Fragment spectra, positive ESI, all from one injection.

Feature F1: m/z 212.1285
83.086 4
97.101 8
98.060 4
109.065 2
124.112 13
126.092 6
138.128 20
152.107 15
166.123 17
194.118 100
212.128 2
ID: Likely formula C11H17NO3 ([M+H]+, ion C11H18NO3+). Estimated probability 0.85. tR 393 s.
Annotated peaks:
  83.086 C6H11+
  97.101 C7H13+
  124.112 C8H14N+
  126.092 C7H12NO+
  138.128 C9H16N+
  152.107 C9H14NO+
  166.123 C10H16NO+
  194.118 C11H16NO2+
  212.128 C11H18NO3+ (precursor)

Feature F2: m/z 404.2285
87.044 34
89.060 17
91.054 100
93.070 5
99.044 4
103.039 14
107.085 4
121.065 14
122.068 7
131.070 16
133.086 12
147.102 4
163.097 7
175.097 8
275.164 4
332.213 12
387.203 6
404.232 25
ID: Likely formula C19H30O8 ([M+NH4]+, ion C19H34NO8+). Likely class: Benzene and substituted derivatives. Estimated probability 0.77. tR 403 s.
Annotated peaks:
  87.044 C4H7O2+
  89.060 C4H9O2+
  91.054 C7H7+
  93.070 C7H9+
  103.039 C4H7O3+
  121.065 C8H9O+
  131.070 C6H11O3+
  163.097 C7H15O4+
  175.097 C8H15O4+
  387.203 C19H31O8+
  404.232 C19H34NO8+ (precursor)
Structure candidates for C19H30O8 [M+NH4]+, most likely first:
  O=C(COCCOCCOCCOCCOCCO)OCc1ccccc1 (0.34)
  O=C(O)COCCOCCOCCOCCOCCOCc1ccccc1 (0.28)
  other (0.38)

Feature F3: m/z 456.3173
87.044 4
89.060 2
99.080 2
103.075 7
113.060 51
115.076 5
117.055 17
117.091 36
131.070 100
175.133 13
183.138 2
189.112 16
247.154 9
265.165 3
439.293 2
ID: Likely formula C21H42O9 ([M+NH4]+, ion C21H46NO9+). A better scan would help confirm this. Estimated probability 0.85. tR 403 s.
Annotated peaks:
  103.075 C5H11O2+
  113.060 C6H9O2+
  115.076 C6H11O2+
  117.055 C5H9O3+
  117.091 C6H13O2+
  131.070 C6H11O3+
  175.133 C9H19O3+
  189.112 C9H17O4+
  247.154 C12H23O5+

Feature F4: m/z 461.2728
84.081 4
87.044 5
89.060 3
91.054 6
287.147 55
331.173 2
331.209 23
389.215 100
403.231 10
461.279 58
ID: Low-mass fragments fit 91.054 C7H7+, 87.044 C4H7O2+. Candidate ion formulas, none certain: C27H41O4S+ (score 0.31, explains 88%); C21H42NaO9+ (score 0.19, explains 91%). tR 406 s.

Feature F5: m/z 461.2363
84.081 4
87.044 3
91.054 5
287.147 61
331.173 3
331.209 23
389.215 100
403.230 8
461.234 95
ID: Likely formula C20H38O10 ([M+Na]+, ion C20H38NaO10+). Likely class: Carboxylic acids and derivatives. A better scan would help confirm this. Estimated probability 0.91. tR 407 s.
Annotated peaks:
  91.054 C7H7+
  287.147 C12H24NaO6+
  331.209 C15H32NaO6+
  389.215 C17H34NaO8+
  403.230 C18H36NaO8+
  461.234 C20H38NaO10+ (precursor)
Structure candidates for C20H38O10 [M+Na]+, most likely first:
  CC(COC(C)COC(C)COC(C)COC(C)COC(C)C(=O)O)OCC(=O)O (in silico) (0.11)
  C=CCOCCOCCOCCOCCOCCOCCOCCOCCC(=O)O (0.06)
  other (0.83)

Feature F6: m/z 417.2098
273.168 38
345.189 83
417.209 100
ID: Likely formula C18H34O9 ([M+Na]+, ion C18H34NaO9+). Likely class: Carboxylic acids and derivatives. A better scan would help confirm this. Estimated probability 0.89. tR 409 s.
Annotated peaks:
  273.168 C12H26NaO5+
  345.189 C15H30NaO7+
  417.209 C18H34NaO9+ (precursor)
Structure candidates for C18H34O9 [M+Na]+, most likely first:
  O=C(O)CCOCCCOCCCOCCCOCCCOCCC(=O)O (in silico) (0.14)
  C=CCOCCOCCOCCOCCOCCOCCOCCC(=O)O (0.07)
  other (0.79)

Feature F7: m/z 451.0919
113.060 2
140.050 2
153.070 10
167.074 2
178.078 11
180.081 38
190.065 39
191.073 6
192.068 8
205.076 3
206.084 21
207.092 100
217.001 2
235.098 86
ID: Candidate ion formulas, none certain: C18H19N4O8S+ (score 0.31, explains 100%). tR 409 s.

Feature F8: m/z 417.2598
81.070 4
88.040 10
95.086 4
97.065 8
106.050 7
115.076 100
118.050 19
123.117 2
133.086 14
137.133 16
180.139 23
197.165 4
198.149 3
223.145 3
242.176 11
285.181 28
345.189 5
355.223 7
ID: Likely formula C20H36N2O7 ([M+H]+, ion C20H37N2O7+). Estimated probability 0.90. tR 425 s.
Annotated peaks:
  81.070 C6H9+
  88.040 C3H6NO2+
  97.065 C6H9O+
  106.050 C3H8NO3+
  115.076 C6H11O2+
  118.050 C4H8NO3+
  137.133 C10H17+
  180.139 C11H18NO+
  242.176 C13H24NO3+
  285.181 C14H25N2O4+
  355.223 C18H31N2O5+

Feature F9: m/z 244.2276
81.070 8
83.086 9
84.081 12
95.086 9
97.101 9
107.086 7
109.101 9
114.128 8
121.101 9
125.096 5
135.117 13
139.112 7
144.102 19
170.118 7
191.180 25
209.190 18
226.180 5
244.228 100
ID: The ion is C14H30NO2+. A better scan would help confirm this. Estimated probability 0.92. tR 446 s.
Annotated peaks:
  81.070 C6H9+
  83.086 C6H11+
  84.081 C5H10N+
  95.086 C7H11+
  97.101 C7H13+
  107.086 C8H11+
  109.101 C8H13+
  114.128 C7H16N+
  121.101 C9H13+
  125.096 C8H13O+
  144.102 C7H14NO2+
  191.180 C14H23+
  209.190 C14H25O+
  244.228 C14H30NO2+ (precursor)

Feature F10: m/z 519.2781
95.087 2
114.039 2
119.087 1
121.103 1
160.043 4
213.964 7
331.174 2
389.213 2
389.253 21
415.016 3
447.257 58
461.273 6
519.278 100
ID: Ion formula probably C23H44NaO11+. Estimated probability 0.79. tR 449 s.
Annotated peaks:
  389.253 C20H37O7+
  447.257 C20H40NaO9+
  461.273 C21H42NaO9+
  519.278 C23H44NaO11+ (precursor)

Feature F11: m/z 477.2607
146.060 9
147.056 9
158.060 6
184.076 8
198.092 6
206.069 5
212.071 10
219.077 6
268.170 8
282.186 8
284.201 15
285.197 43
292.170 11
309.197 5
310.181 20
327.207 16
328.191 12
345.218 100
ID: Likely formula C25H36N2O7 ([M+H]+, ion C25H37N2O7+). Estimated probability 0.85. tR 450 s.
Annotated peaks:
  146.060 C9H8NO+
  147.056 C8H7N2O+
  158.060 C10H8NO+
  184.076 C12H10NO+
  198.092 C13H12NO+
  212.071 C13H10NO2+
  219.077 C11H11N2O3+
  268.170 C18H22NO+
  282.186 C19H24NO+
  284.201 C19H26NO+
  285.197 C18H25N2O+
  309.197 C20H25N2O+
  310.181 C20H24NO2+
  327.207 C20H27N2O2+
  328.191 C20H26NO3+
  345.218 C20H29N2O3+

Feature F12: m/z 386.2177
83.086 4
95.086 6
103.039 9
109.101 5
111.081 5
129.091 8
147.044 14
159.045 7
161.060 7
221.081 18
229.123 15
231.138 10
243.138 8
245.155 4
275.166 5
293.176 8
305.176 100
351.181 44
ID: Ion formula probably C19H32NO7+. Estimated probability 0.61. tR 464 s.
Annotated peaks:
  83.086 C6H11+
  95.086 C7H11+
  103.039 C4H7O3+
  109.101 C8H13+
  111.081 C7H11O+
  129.091 C7H13O2+
  147.044 C9H7O2+
  159.045 C10H7O2+
  161.060 C10H9O2+
  243.138 C16H19O2+
  245.155 C16H21O2+
  293.176 C17H25O4+
  305.176 C18H25O4+
  351.181 C19H27O6+

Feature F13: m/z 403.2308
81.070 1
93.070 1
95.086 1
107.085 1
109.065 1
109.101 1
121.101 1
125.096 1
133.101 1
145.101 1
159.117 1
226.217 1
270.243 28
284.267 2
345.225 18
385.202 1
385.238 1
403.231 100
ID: The ion is C18H36NaO8+. This ion alone may not settle the call. tR 492 s.

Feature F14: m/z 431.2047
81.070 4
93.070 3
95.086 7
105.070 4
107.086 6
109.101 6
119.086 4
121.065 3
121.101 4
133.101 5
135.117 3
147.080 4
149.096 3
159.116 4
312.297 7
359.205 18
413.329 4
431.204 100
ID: Ion formula probably C22H32NaO7+. Estimated probability 0.81. tR 497 s.
Annotated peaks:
  81.070 C6H9+
  93.070 C7H9+
  95.086 C7H11+
  105.070 C8H9+
  107.086 C8H11+
  109.101 C8H13+
  119.086 C9H11+
  121.065 C8H9O+
  121.101 C9H13+
  135.117 C10H15+
  147.080 C10H11O+
  149.096 C10H13O+
  159.116 C12H15+
  431.204 C22H32NaO7+ (precursor)

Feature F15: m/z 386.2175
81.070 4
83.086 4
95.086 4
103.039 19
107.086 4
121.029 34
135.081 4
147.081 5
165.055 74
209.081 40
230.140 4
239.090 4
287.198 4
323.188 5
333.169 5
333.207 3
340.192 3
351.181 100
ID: Likely formula C19H28O7 ([M+NH4]+, ion C19H32NO7+). Estimated probability 0.79. tR 503 s.
Annotated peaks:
  95.086 C7H11+
  103.039 C4H7O3+
  121.029 C7H5O2+
  147.081 C10H11O+
  165.055 C9H9O3+
  209.081 C11H13O4+
  333.169 C19H25O5+
  351.181 C19H27O6+

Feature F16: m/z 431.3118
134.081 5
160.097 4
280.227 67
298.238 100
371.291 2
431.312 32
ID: Ion formula probably C22H43N2O6+. Estimated probability 0.53. tR 511 s.
Annotated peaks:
  134.081 C5H12NO3+
  160.097 C7H14NO3+
  280.227 C17H30NO2+
  298.238 C17H32NO3+
  431.312 C22H43N2O6+ (precursor)

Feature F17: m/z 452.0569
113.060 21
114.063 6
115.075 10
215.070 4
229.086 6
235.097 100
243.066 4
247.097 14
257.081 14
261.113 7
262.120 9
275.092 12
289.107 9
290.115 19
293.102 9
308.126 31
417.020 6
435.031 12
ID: Precursor loses NH3 to 435.031. Low-mass fragments fit 115.075 C6H11O2+, 113.060 C6H9O2+. tR 529 s.

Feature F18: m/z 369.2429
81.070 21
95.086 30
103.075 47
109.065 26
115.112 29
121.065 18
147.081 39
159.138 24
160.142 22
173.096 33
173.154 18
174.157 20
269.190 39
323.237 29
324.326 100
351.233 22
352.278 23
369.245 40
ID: Ion formula probably C24H33O3+. Estimated probability 0.84. tR 535 s.
Annotated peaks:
  81.070 C6H9+
  95.086 C7H11+
  103.075 C5H11O2+
  109.065 C7H9O+
  115.112 C7H15O+
  121.065 C8H9O+
  147.081 C10H11O+
  159.138 C9H19O2+
  173.096 C12H13O+
  173.154 C10H21O2+
  269.190 C19H25O+
  323.237 C23H31O+
  351.233 C24H31O2+
  369.245 C24H33O3+ (precursor)

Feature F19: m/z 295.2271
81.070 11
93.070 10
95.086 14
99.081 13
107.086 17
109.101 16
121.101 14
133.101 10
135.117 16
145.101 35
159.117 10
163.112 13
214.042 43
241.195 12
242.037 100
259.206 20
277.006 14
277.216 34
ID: The ion is C18H31O3+. Estimated probability 1.00. tR 536 s.
Annotated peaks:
  81.070 C6H9+
  93.070 C7H9+
  95.086 C7H11+
  99.081 C6H11O+
  107.086 C8H11+
  109.101 C8H13+
  121.101 C9H13+
  135.117 C10H15+
  145.101 C11H13+
  159.117 C12H15+
  163.112 C11H15O+
  241.195 C18H25+
  259.206 C18H27O+
  277.216 C18H29O2+

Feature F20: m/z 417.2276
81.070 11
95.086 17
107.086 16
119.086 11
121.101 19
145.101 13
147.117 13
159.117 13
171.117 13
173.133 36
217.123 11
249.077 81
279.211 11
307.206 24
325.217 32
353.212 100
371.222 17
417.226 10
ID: Likely formula C24H32O6 ([M+H]+, ion C24H33O6+). Estimated probability 0.87. tR 549 s.
Annotated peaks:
  81.070 C6H9+
  95.086 C7H11+
  107.086 C8H11+
  119.086 C9H11+
  121.101 C9H13+
  145.101 C11H13+
  147.117 C11H15+
  159.117 C12H15+
  171.117 C13H15+
  173.133 C13H17+
  217.123 C14H17O2+
  279.211 C21H27+
  307.206 C22H27O+
  325.217 C22H29O2+
  353.212 C23H29O3+
  371.222 C23H31O4+
  417.226 C24H33O6+ (precursor)
Structure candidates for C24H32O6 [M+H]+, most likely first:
  Okilactomycin, C=C1C(=O)C2(C)C(=O)OC34CC(C)C(C(=O)O)=CC3CCCC(C)CC(C)C1OC24 (0.37)
  CC1CCCC2C=C(C(=O)O)C(C)CC23OC(=O)C2(C)C(=O)C(=O)C(CC23)C(C)C1 (0.03)
  other (0.60)

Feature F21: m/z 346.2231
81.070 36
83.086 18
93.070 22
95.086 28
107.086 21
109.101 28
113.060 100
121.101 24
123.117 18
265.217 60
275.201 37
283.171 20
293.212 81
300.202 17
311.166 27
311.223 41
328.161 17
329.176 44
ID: Ion formula probably C17H32NO6+. This ion alone may not settle the call. Estimated probability 0.68. tR 553 s.
Annotated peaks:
  81.070 C6H9+
  83.086 C6H11+
  93.070 C7H9+
  95.086 C7H11+
  107.086 C8H11+
  109.101 C8H13+
  113.060 C6H9O2+
  121.101 C9H13+
  123.117 C9H15+

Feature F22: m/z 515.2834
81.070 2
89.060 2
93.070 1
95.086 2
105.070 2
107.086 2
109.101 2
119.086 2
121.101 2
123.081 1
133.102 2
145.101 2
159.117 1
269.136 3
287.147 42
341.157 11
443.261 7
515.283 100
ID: Ion formula probably C24H44NaO10+. This ion alone may not settle the call. Estimated probability 0.79. tR 557 s.
Annotated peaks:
  81.070 C6H9+
  89.060 C4H9O2+
  95.086 C7H11+
  107.086 C8H11+
  109.101 C8H13+
  119.086 C9H11+
  269.136 C12H22NaO5+
  287.147 C12H24NaO6+
  341.157 C15H26NaO7+
  443.261 C21H40NaO8+
  515.283 C24H44NaO10+ (precursor)

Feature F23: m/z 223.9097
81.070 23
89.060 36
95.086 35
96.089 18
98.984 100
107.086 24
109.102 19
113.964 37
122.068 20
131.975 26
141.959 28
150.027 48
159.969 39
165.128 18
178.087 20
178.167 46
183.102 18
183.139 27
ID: No annotation. tR 560 s.

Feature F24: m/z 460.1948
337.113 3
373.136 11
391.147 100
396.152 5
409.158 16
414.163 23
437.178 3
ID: Candidate ion formulas, none certain: C17H35NO11P+ (score 0.08, explains 69%). tR 564 s.

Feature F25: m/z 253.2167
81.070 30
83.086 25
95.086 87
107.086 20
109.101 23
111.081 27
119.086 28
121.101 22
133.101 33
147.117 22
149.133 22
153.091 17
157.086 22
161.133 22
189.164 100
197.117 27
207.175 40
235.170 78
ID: The ion is C16H29O2+. A better scan would help confirm this. Estimated probability 0.93. tR 566 s.
Annotated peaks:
  81.070 C6H9+
  83.086 C6H11+
  95.086 C7H11+
  107.086 C8H11+
  109.101 C8H13+
  111.081 C7H11O+
  119.086 C9H11+
  121.101 C9H13+
  149.133 C11H17+
  153.091 C9H13O2+
  189.164 C14H21+
  207.175 C14H23O+

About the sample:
Source given for the study: environmental samples
Instrument: Q Exactive
Material: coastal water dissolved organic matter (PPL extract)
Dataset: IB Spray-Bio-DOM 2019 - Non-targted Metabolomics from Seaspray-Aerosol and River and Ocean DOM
